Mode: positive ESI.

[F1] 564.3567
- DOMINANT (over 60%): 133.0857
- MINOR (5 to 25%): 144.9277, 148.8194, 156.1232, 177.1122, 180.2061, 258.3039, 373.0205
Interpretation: [M+NH4]+ of C24H50O13, probably dodecaethylene glycol, OCCOCCOCCOCCOCCOCCOCCOCCOCCOCCOCCOCCO. Likely class: Organooxygen compounds. Estimated probability 0.71. Retention 198 s.
Fragment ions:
- 133.0857 C6H13O3+ from *CCOCCOCCO
- 177.1122 C8H17O4+ from *CCOCCOCCOCCO
Chance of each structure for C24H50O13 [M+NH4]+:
- dodecaethylene glycol, OCCOCCOCCOCCOCCOCCOCCOCCOCCOCCOCCOCCO (71%)
- none of these (29%)

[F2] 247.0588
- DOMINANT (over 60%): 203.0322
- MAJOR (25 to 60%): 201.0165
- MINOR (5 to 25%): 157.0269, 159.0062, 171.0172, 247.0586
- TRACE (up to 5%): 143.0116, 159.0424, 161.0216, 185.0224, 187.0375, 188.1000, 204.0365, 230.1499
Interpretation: Ranked ion formulas (unconfirmed): C7H12N4O4P+ 0.57. The first would be C7H11N4O4P as [M+H]+. Assuming C7H12N4O4P+: fragments: 203.0322 C5H8N4O3P+, 201.0165 C5H6N4O3P+. Losses from the precursor: C2H6O to 201.0165. Retention 226 s.

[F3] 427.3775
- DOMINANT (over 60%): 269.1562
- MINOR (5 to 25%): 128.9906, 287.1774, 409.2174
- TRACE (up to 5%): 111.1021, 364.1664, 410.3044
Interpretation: Ion formula C26H51O4+; adduct and structure open. A better scan would help confirm this. Much of the strong signal is not assigned to this ion. Retention 465 s.

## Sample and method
Organism: Mus musculus
Instrument: LTQ Orbitrap Velos
Time: 1 days
Method: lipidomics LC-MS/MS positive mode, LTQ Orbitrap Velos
Material: lung
Project: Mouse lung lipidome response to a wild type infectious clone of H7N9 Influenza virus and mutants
